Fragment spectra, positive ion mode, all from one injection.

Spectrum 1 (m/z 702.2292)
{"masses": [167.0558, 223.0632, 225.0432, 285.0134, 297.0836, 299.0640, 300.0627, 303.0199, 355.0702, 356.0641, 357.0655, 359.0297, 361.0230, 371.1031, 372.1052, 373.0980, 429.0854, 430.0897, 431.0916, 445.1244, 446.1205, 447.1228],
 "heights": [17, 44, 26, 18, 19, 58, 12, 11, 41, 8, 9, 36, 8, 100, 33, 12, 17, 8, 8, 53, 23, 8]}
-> Reads as siloxane background ion. Confidence 0.95. RT = 15.5 min

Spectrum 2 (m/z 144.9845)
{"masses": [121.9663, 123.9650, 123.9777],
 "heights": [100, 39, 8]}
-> Reads as inorganic or metal-containing ion. Confidence 0.80. RT = 15.3 min

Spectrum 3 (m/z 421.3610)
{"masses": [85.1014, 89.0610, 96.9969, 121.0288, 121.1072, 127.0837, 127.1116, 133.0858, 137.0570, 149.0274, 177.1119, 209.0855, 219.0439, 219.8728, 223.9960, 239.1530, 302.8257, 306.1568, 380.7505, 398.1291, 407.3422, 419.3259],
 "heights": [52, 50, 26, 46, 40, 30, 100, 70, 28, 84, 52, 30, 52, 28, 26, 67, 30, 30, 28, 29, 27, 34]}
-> Low-mass fragments fit 89.0610 C4H9O2+, 85.1014 C6H13+. Possible markers: 89.0610 (polyethylene glycol unit). RT = 15.2 min

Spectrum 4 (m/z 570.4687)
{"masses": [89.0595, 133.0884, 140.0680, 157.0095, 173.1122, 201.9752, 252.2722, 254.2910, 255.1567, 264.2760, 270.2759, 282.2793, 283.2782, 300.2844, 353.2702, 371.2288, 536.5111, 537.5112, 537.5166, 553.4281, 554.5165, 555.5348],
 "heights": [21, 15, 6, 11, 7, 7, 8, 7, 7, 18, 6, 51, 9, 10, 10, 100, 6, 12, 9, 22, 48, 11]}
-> Low-mass fragments fit 89.0595 C4H9O2+. Possible markers: 89.0595 (polyethylene glycol unit). RT = 15.3 min

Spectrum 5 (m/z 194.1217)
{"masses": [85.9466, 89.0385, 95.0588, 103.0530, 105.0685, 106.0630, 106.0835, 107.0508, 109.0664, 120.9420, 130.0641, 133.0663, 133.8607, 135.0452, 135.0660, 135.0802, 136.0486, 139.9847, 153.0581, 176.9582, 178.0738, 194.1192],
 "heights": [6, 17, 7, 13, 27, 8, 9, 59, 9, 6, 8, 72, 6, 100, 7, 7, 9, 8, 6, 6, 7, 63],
 "assignment": ["", "C7H5+", "", "C8H7+ (loss of C3H9NO2)", "C8H9+ (loss of C3H7NO2)", "", "", "C7H7O+ (loss of C4H9NO)", "C7H9O+ (loss of C4H7NO)", "", "C9H8N+ (loss of C2H8O2)", "C9H9O+ (loss of C2H7NO)", "", "C8H7O2+ (loss of C3H9N)", "", "C9H11O+ (loss of C2H5NO)", "", "", "", "", "", "precursor"]}
-> Tentative composition C11H16NO2+. This scan alone may not settle the call. Confidence 0.75. RT = 14.6 min

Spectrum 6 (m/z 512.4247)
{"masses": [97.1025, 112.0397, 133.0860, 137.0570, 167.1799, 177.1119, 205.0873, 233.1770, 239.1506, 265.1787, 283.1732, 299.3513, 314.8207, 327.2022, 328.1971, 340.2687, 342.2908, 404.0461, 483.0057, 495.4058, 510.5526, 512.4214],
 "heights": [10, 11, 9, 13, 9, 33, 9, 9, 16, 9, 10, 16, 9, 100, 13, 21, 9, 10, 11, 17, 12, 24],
 "assignment": ["C7H13+", "", "C6H13O3+", "", "C12H23+", "C8H17O4+", "", "C12H25O4+", "C10H23O6+", "C16H25O3+", "C12H27O7+", "", "", "C14H31O8+", "C13H30NO8+", "", "", "", "", "", "", "precursor"]}
-> Tentative composition C26H58NO8+. This scan alone may not settle the call. Confidence 0.70. RT = 14.8 min.
Candidates for C26H54O8 [M+NH4]+, with the chance of each: Dodecylheptaglycol, CCCCCCCCCCCCOCCOCCOCCOCCOCCOCCOCCO: 0.24; not listed: 0.76

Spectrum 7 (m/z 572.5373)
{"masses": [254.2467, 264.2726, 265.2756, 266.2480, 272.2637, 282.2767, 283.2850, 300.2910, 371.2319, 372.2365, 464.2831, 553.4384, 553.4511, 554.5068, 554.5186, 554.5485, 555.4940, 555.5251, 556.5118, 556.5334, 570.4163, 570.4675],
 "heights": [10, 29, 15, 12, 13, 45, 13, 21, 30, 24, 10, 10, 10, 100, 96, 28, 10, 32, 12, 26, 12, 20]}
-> Mass differences fit H2O to 554.5186. RT = 15.4 min

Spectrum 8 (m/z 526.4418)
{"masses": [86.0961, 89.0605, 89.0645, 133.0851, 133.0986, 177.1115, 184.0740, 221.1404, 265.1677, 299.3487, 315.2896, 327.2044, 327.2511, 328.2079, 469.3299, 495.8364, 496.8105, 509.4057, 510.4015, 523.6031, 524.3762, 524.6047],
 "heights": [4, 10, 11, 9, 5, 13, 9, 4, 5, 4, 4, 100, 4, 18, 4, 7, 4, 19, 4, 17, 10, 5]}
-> Tentative formulas, best first: C33H56N3O2+ (score 0.08, explains 57%). Low-mass fragments fit 89.0605 C4H9O2+. RT = 15.1 min

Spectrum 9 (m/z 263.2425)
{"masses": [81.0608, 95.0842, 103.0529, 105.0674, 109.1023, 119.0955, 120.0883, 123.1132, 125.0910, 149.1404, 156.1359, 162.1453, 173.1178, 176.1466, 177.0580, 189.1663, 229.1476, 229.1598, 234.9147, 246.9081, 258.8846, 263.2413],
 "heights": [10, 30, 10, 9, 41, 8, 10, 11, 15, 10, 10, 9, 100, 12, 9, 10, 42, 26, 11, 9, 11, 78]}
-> Low-mass fragments fit 149.1404 C5H17N4O+. RT = 15.0 min

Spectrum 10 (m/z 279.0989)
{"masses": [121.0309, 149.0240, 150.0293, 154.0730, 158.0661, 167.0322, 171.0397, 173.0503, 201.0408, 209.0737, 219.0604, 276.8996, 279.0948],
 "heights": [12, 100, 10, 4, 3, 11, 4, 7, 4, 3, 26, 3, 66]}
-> Tentative composition C18H16OP+. This scan alone may not settle the call. Much of the strong signal is not assigned to this ion. RT = 14.9 min

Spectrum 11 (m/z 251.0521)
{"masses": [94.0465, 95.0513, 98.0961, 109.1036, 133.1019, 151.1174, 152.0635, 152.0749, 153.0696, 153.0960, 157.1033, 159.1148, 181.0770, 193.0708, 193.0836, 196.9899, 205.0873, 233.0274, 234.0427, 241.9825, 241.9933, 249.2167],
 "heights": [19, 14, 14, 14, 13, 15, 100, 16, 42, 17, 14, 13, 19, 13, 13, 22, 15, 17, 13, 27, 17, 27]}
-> Not annotated. RT = 15.0 min

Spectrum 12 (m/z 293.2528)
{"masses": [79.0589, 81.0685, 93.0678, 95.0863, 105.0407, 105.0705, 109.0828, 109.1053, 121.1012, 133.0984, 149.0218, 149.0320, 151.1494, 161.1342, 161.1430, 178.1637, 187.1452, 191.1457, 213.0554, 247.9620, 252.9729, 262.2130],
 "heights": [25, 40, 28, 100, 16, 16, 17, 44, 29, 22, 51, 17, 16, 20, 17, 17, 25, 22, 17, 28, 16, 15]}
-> Tentative composition C19H33O2+. Much of the strong signal is not assigned to this ion. RT = 14.8 min

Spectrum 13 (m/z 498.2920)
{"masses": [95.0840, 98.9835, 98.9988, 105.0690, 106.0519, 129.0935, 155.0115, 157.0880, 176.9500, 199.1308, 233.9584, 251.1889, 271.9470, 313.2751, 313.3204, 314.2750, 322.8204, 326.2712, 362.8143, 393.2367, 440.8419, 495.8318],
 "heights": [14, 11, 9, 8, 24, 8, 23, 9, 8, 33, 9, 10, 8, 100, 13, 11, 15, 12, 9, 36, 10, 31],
 "assignment": ["C7H11+", "H4O4P+", "", "C8H9+", "", "", "", "", "", "C11H19O3+", "", "", "", "C19H37O3+", "", "", "", "C19H36NO3+", "", "", "", ""]}
-> A weak lead: LPS 16:0, C22H44NO9P, [M+H]+. Confidence 0.63. RT = 14.8 min

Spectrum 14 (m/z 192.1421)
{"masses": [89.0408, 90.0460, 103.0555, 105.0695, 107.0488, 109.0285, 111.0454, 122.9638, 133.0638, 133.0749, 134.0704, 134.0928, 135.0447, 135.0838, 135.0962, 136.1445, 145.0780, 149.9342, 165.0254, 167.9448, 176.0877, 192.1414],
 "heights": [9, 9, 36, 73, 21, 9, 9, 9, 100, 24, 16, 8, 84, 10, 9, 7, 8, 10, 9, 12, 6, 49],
 "assignment": ["", "", "C8H7+ (loss of C4H11NO)", "C8H9+ (loss of C4H9NO)", "C7H7O+ (loss of C5H11N)", "", "", "", "C9H9O+ (loss of C3H9N)", "", "", "", "", "", "", "", "", "", "", "", "", ""]}
-> Tentative composition C12H18NO+. This scan alone may not settle the call. Confidence 0.85. RT = 15.2 min

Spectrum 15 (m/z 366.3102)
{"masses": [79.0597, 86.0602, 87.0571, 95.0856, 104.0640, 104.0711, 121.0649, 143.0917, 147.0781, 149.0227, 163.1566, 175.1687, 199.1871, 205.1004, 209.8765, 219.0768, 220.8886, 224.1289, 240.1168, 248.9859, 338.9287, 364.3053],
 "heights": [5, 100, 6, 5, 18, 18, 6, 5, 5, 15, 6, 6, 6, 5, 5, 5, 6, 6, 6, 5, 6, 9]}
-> Low-mass fragments fit 163.1566 C6H19N4O+, 104.0711 C4H10NO2+, 87.0571 C3H7N2O+, 86.0602 C4H8NO+. RT = 14.6 min

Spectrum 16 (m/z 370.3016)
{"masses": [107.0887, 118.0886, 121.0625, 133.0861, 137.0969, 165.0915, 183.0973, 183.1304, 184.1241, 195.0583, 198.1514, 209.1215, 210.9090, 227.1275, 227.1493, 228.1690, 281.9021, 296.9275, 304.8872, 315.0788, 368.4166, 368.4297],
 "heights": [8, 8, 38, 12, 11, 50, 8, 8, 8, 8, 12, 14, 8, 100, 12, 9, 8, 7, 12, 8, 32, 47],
 "assignment": ["", "", "", "", "C9H13O+", "C10H13O2+", "", "", "", "", "C11H20NO2+", "", "", "C12H19O4+", "", "", "", "", "", "", "", ""]}
-> Tentative composition C21H40NO4+. The call may need more than this one scan. Confidence 0.55. RT = 14.7 min

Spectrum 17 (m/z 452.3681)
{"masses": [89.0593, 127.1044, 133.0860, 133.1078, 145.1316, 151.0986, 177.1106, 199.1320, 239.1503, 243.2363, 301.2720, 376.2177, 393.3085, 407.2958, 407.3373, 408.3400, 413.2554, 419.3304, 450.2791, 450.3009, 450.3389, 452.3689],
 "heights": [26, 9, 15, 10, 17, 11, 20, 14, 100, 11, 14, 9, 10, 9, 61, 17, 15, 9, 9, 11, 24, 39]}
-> Low-mass fragments fit 89.0593 C4H9O2+. Possible markers: 89.0593 (polyethylene glycol unit). RT = 15.3 min

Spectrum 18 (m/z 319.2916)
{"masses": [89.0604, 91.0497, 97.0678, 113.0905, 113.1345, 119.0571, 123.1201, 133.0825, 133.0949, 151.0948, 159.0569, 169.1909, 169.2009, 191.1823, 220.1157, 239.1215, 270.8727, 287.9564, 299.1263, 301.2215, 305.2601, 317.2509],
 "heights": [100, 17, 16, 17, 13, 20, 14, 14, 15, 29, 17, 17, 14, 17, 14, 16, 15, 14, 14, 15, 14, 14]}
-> Low-mass fragments fit 113.1345 C8H17+, 89.0604 C4H9O2+. Possible markers: 89.0604 (polyethylene glycol unit). RT = 14.9 min

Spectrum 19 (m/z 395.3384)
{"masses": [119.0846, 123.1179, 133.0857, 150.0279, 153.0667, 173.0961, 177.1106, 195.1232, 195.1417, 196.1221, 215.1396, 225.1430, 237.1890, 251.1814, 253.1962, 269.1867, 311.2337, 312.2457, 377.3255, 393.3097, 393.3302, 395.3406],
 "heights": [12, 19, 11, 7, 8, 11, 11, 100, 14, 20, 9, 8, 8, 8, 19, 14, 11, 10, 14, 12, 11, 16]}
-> Mass differences fit H2O to 377.3255. Low-mass fragments fit 123.1179 C9H15+. RT = 15.4 min

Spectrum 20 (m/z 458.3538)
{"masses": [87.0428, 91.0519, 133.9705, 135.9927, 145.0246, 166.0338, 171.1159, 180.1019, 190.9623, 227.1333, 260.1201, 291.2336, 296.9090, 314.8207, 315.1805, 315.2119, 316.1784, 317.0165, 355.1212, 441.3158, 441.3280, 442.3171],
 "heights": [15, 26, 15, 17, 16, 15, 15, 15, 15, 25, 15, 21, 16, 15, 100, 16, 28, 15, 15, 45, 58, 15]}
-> Low-mass fragments fit 87.0428 C4H7O2+. RT = 14.7 min

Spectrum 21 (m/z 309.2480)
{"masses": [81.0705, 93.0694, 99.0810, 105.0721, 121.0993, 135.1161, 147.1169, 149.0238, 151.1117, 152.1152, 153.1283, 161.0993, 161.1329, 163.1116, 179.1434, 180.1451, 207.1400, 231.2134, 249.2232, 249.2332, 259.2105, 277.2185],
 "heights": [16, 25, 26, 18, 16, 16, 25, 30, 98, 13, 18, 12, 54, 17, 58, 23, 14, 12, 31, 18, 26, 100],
 "assignment": ["C6H9+", "C7H9+", "C6H11O+", "", "", "C10H15+", "C11H15+", "", "C10H15O+", "", "C10H17O+", "", "C12H17+", "C11H15O+", "C12H19O+", "", "C13H19O2+", "C17H27+ (loss of C2H6O3)", "C17H29O+ (loss of C2H4O2)", "", "", "C18H29O2+ (loss of CH4O)"]}
-> Tentative composition C19H33O3+. Confidence 0.53. RT = 15.0 min

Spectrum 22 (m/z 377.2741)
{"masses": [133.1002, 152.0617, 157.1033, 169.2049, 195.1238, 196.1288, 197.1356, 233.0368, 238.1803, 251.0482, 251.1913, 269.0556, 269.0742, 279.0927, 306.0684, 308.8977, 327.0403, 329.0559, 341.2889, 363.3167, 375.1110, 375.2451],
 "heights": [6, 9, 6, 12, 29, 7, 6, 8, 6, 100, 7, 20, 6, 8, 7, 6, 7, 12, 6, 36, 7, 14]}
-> Tentative composition C23H37O4+. The call may need more than this one scan. RT = 15.0 min
